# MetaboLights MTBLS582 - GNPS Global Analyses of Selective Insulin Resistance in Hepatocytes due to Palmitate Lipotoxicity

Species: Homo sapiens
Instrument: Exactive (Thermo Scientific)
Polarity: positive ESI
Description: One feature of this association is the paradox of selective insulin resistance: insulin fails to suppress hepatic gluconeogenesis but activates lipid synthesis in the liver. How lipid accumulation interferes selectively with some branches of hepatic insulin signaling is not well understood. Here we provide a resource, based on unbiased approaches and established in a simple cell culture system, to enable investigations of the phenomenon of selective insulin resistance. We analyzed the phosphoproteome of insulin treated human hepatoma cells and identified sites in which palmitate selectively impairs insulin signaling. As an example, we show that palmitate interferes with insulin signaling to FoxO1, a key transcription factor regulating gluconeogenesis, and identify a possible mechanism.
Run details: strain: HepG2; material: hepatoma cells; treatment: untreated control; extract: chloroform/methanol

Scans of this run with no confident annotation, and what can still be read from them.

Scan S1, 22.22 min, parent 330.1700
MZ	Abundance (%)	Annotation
91.0547	6	C7H7+
98.9847	22
105.0703	41	C8H9+
107.0495	42	C7H7O+
121.0650	29	C8H9O+
131.0490	7	C9H7O+ (C10H17NO3 lost)
133.0649	100	C9H9O+ (C10H15NO3 lost)
145.0649	14	C10H9O+ (C9H15NO3 lost)
147.0803	11	C10H11O+ (C9H13NO3 lost)
159.0804	17	C11H11O+ (C8H13NO3 lost)
163.0753	50	C10H11O2+ (C9H13NO2 lost)
171.0802	6	C12H11O+ (C7H13NO3 lost)
177.0911	9	C11H13O2+ (C8H11NO2 lost)
189.0909	17	C12H13O2+ (C7H11NO2 lost)
ID: Tentatively c1cc(OCC2CO2)ccc1Cc1ccc(OCC2CO2)cc1 or a related isomer (C19H20O4, [M+NH4]+). Class: Benzene and substituted derivatives.
Chance of each structure for C19H20O4 [M+NH4]+: c1cc(OCC2CO2)ccc1Cc1ccc(OCC2CO2)cc1 18%; c1ccc(OCC2CO2)c(Cc2ccccc2OCC2CO2)c1 12%; c1ccc(OCC2CO2)c(Cc2ccc(OCC3CO3)cc2)c1 7%; other 63%

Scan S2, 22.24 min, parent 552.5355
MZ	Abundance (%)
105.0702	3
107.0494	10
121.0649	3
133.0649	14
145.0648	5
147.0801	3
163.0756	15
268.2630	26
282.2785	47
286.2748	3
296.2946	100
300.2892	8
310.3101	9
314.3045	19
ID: Ion formula C35H70NO3+; adduct and structure open.

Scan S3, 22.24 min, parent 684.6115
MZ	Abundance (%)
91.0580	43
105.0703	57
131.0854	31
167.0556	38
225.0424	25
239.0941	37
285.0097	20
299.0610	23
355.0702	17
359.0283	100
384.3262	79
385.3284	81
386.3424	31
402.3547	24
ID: By mass alone: 105.0703 C8H9+.

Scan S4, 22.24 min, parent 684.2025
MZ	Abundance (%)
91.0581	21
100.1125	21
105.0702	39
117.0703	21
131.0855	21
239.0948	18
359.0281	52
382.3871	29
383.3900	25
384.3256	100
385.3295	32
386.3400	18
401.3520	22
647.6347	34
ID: By mass alone: 131.0855 C10H11+, 117.0703 C9H9+, 105.0702 C8H9+, 100.1125 C6H14N+.

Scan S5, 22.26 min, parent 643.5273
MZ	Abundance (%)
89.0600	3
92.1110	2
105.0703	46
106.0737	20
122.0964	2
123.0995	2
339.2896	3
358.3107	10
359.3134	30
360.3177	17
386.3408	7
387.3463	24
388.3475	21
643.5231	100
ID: By mass alone: 105.0703 C8H9+, 89.0600 C4H9O2+.

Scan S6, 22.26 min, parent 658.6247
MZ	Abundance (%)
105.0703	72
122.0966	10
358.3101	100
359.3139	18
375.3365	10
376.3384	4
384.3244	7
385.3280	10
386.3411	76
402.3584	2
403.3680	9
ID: By mass alone: 122.0966 C8H12N+, 105.0703 C8H9+.

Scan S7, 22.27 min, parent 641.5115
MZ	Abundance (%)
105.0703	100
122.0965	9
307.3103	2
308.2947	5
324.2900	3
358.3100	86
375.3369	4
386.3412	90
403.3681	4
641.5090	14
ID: By mass alone: 122.0965 C8H12N+, 105.0703 C8H9+.

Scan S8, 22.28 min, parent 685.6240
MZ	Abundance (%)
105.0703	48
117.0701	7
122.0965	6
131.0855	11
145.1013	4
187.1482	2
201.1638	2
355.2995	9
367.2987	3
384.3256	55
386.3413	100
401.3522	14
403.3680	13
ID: Ion formula probably C44H81N2O3+.

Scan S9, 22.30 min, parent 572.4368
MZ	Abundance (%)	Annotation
83.0861	5	C6H11+
85.1018	39	C6H13+
87.0445	3
89.0603	100	C4H9O2+
99.1173	3
117.0909	3
133.0859	75	C6H13O3+
141.1644	5	C10H21+
143.8781	3
177.1124	18	C8H17O4+
299.2575	4
300.8952	5
446.1082	3
454.0487	3
ID: Tentatively CCCCCCCCCCOCCOCCOCCOCCOCCOCCOCCOCCOCCO or a related isomer (C28H58O10, [M+NH4]+). Class: Organooxygen compounds.
Chance of each structure for C28H58O10 [M+NH4]+: CCCCCCCCCCOCCOCCOCCOCCOCCOCCOCCOCCOCCO 32%; CC(C)CCCCCCCOCCOCCOCCOCCOCCOCCOCCOCCOCCO 4%; other 64%

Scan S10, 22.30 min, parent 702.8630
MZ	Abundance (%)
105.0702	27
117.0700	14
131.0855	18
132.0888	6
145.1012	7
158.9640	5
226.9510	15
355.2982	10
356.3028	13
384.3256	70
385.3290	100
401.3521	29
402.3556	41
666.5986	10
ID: By mass alone: 145.1012 C11H13+, 131.0855 C10H11+, 117.0700 C9H9+, 105.0702 C8H9+.

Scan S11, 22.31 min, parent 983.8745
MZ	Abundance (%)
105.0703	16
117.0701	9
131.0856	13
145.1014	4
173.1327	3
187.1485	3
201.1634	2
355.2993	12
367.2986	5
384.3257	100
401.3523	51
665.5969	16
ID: By mass alone: 131.0856 C10H11+, 117.0701 C9H9+, 105.0703 C8H9+.

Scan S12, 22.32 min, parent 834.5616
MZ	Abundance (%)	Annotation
93.0704	2
134.9817	54	CH5NaO4P+
184.0734	2
206.0190	100	C4H10NNaO5P+
226.9511	3
341.3056	2
633.2543	2
651.5282	15
ID: Ion formula probably C45H82NNaO9P+.
Chance of each structure for C45H82NO9P [M+Na]+: CCCCCCCCCC=CCC=CCC=CCCC(=O)OC(COC(=O)CCCCCCCCCCCCCCCCC)COP(=O)(O)OCC(N)C(C)=O 38%; other 62%

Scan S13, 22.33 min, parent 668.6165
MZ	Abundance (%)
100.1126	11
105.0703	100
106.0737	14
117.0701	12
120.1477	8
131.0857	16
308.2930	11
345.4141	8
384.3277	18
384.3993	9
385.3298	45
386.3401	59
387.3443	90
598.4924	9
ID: By mass alone: 131.0857 C10H11+, 117.0701 C9H9+, 105.0703 C8H9+, 100.1126 C6H14N+.

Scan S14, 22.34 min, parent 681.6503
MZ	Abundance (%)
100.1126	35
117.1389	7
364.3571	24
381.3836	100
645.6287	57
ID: Ion formula C42H85N2O4+; adduct and structure open.

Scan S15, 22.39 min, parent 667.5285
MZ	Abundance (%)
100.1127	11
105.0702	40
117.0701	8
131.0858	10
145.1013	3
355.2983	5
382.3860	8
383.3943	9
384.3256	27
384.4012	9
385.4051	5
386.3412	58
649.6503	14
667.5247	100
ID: By mass alone: 131.0858 C10H11+, 117.0701 C9H9+, 105.0702 C8H9+, 100.1127 C6H14N+.

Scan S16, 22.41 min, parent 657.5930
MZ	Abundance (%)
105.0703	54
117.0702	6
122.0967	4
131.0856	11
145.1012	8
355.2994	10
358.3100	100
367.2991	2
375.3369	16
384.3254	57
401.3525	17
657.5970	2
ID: Ion formula probably C42H77N2O3+.

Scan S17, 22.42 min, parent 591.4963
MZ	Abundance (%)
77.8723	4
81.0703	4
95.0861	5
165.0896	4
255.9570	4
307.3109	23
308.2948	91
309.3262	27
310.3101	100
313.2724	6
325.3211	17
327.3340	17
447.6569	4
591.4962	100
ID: Ion formula probably C35H68NaO5+. Much of the strong signal is not assigned to this ion.

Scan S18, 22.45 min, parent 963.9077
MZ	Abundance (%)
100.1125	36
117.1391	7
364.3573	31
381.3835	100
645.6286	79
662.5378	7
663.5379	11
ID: By mass alone: 117.1391 C6H17N2+, 100.1125 C6H14N+.

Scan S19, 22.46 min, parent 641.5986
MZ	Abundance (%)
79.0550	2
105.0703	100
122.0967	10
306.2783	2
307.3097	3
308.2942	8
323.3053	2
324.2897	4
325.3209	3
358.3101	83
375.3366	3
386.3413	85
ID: Likely formula C42H76N2O2 ([M+H]+, ion C42H77N2O2+).

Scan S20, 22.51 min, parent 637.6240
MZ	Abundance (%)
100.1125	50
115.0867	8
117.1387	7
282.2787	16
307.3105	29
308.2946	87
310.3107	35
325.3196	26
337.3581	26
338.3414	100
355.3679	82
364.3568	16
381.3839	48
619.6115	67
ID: Likely formula C40H80N2O3 ([M+H]+, ion C40H81N2O3+).

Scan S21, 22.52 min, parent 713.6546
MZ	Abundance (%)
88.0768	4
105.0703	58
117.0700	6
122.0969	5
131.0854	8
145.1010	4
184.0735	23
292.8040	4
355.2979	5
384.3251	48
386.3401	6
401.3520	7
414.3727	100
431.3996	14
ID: By mass alone: 122.0969 C8H12N+, 117.0700 C9H9+, 105.0703 C8H9+.

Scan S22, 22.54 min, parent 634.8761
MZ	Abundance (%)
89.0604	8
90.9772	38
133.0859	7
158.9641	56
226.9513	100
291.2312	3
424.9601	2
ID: Reads as inorganic or metal-containing ion.

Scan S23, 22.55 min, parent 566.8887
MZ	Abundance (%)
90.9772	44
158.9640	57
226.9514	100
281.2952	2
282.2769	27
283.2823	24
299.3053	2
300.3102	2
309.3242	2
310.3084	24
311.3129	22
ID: Reads as salt cluster ion (C8O8F12Na5+).

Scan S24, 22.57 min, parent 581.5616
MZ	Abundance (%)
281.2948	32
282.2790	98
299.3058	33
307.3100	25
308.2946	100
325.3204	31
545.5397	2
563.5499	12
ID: Likely formula C36H72N2O3 ([M+H]+, ion C36H73N2O3+).

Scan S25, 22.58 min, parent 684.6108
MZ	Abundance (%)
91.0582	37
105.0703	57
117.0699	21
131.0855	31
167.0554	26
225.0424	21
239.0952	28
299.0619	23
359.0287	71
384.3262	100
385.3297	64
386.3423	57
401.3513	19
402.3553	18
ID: By mass alone: 131.0855 C10H11+, 117.0699 C9H9+, 105.0703 C8H9+.

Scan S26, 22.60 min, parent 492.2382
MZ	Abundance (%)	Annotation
91.0550	6	C7H7+
105.0703	35	C8H9+
107.0496	55	C7H7O+
121.0651	31	C8H9O+
133.0649	92	C9H9O+
145.0649	45	C10H9O+
147.0805	15	C10H11O+
159.0802	24	C11H11O+
163.0753	100	C10H11O2+
171.0807	13	C12H11O+
177.0912	13	C11H13O2+
189.0911	21	C12H13O2+
220.9346	13
288.9216	10
ID: Likely formula C29H30O6 ([M+NH4]+, ion C29H34NO6+). Class: Benzene and substituted derivatives.
Chance of each structure for C29H30O6 [M+NH4]+: c1ccc(OCC2CO2)c(Cc2cccc(Cc3ccccc3OCC3CO3)c2OCC2CO2)c1 9%; CC(c1ccc(OCC2CO2)cc1)(c1ccc(OCC2CO2)cc1)c1ccc(OCC2CO2)cc1 6%; c1cc(OCC2CO2)ccc1Cc1ccc(Cc2ccc(OCC3CO3)cc2)c(OCC2CO2)c1 4%; other 81%

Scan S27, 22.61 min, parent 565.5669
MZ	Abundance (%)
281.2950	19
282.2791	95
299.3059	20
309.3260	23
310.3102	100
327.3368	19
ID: Ion formula C36H73N2O2+; adduct and structure open.

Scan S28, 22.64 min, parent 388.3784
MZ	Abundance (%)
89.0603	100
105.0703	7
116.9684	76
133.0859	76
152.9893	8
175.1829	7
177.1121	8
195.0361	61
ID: By mass alone: 105.0703 C8H9+, 89.0603 C4H9O2+. Commonly read as 89.0603 (polyethylene glycol unit), though other structures fit.

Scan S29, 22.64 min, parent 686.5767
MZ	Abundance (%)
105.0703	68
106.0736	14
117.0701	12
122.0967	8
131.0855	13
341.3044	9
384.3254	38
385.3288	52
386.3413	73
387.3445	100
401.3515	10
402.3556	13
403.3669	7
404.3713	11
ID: Ion formula C36H80NO10+; adduct and structure open. This ion alone may not settle the call. Much of the strong signal is not assigned to this ion.
